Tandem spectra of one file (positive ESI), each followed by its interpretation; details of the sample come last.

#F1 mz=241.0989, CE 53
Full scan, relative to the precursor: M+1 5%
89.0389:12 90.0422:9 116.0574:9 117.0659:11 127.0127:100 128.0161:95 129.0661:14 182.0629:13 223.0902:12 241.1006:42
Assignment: Likely iron adduct ion: FeC10H21N2O+. A better scan would help confirm this. RT = 4.4 min

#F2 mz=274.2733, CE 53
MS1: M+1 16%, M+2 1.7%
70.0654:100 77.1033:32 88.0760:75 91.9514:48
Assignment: Tentatively Lauryldiethanolamine, CCCCCCCCCCCCN(CCO)CCO or a related isomer (C16H35NO2, [M+H]+). RT = 4.4 min.
Possible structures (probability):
  Lauryldiethanolamine, CCCCCCCCCCCCN(CCO)CCO as [M+H]+ (41%)
  Palmitic acid, CCCCCCCCCCCCCCCC(=O)O as [M+NH4]+ (18%)
  something else (41%)
Annotated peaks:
  70.0654 C4H8N+
  88.0760 C4H10NO+

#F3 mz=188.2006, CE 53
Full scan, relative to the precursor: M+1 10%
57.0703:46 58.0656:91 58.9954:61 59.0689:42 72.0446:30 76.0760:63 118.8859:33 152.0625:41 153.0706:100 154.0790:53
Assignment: C11H26NO+; most likely C11H25NO as [M+H]+. No structure assigned. Some main peaks are unassigned, so the spectrum may be mixed. RT = 4.4 min

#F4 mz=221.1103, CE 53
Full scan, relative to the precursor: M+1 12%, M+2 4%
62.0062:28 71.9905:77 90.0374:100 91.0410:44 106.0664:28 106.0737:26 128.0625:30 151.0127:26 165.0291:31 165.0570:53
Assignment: Likely Xylazine, Cc1cccc(C)c1NC1=NCCCS1 (C12H16N2S, [M+H]+). Class: Benzene and substituted derivatives. A better scan would help confirm this. RT = 4.5 min.
Possible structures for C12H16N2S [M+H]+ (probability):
  Xylazine, Cc1cccc(C)c1NC1=NCCCS1 (87%)
  something else (13%)
Annotated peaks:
  62.0062 CH4NS+
  71.9905 C2H2NS+
  90.0374 C3H8NS+
  106.0664 C7H8N+
  128.0625 C10H8+•

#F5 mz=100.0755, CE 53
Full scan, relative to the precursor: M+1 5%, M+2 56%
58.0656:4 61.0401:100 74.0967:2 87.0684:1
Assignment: Ion formula probably C5H10NO+. Some main peaks are unassigned, so the spectrum may be mixed. RT = 4.5 min

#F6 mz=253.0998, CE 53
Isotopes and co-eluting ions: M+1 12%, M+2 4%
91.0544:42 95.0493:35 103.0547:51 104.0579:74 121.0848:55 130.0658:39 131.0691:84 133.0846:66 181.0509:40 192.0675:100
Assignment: The ion is C12H17N2O2S+. A better scan would help confirm this. Some main peaks are unassigned, so the spectrum may be mixed. RT = 4.7 min

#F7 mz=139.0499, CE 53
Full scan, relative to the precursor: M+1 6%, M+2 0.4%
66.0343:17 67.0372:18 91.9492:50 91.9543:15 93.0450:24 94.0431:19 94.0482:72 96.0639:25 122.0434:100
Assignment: C6H7N2O2+; most likely C6H6N2O2 as [M+H]+. No structure assigned. Some main peaks are unassigned, so the spectrum may be mixed. RT = 4.7 min

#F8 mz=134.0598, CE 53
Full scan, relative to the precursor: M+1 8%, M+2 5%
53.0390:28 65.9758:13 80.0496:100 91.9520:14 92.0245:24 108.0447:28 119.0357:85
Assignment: Ion formula probably C8H8NO+. RT = 4.8 min.
Possible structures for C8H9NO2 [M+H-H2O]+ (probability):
  Acetaminophen, CC(=O)Nc1ccc(O)cc1 (12%)
  something else (88%)
Annotated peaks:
  53.0390 C4H5+ loss of C4H3NO
  80.0496 C5H6N+ loss of C3H2O
  108.0447 C6H6NO+ loss of C2H2

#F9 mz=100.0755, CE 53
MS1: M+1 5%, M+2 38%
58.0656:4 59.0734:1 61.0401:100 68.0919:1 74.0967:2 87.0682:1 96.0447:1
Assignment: Ion formula probably C5H10NO+. A better scan would help confirm this. Some main peaks are unassigned, so the spectrum may be mixed. RT = 4.9 min

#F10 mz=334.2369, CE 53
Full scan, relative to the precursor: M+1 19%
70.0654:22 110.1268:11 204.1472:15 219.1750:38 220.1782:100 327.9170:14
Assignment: Ion formula probably C20H32NO3+. A better scan would help confirm this. Some main peaks are unassigned, so the spectrum may be mixed. RT = 4.9 min

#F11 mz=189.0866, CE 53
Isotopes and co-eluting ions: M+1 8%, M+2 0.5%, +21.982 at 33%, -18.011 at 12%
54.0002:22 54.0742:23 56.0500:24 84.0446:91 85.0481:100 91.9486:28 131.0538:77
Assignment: The ion is C7H13N2O4+. RT = 5.2 min

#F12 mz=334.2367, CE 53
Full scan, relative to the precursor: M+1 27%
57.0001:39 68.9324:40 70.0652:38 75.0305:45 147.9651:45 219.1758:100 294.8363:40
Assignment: Ion formula probably C20H32NO3+. RT = 5.2 min

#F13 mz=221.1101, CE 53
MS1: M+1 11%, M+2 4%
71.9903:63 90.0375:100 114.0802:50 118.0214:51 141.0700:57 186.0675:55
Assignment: Tentatively Xylazine, Cc1cccc(C)c1NC1=NCCCS1 (C12H16N2S, [M+H]+). Class: Benzene and substituted derivatives. RT = 5.3 min.
Possible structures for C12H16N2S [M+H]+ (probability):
  Xylazine, Cc1cccc(C)c1NC1=NCCCS1 (64%)
  something else (36%)
Annotated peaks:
  71.9903 C2H2NS+
  90.0375 C3H8NS+
  141.0700 C11H9+ loss of CH8N2S

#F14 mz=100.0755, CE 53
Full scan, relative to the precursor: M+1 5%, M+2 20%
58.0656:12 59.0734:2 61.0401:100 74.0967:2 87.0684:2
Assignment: The ion is C5H10NO+. Possibly formed in the source. Some main peaks are unassigned, so the spectrum may be mixed. RT = 5.3 min

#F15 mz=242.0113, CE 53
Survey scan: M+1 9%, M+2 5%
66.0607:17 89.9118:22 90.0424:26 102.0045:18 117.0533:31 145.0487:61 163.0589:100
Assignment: Ion formula probably C9H8NO5S+. A better scan would help confirm this. Some main peaks are unassigned, so the spectrum may be mixed. RT = 5.6 min

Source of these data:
Sample origin: Rattus norvegicus
Mass spectrometer: Thermo Q Exactive Orbitrap
Run details: time: 3 weeks treatment; material: serum; health: chronic social isolation (depression model); treatment: vehicle (saline); group: Chronic social isolation; chromatography: HILIC; SeQuant ZIC-HILIC (150 x 2.1mm,5um)
Project: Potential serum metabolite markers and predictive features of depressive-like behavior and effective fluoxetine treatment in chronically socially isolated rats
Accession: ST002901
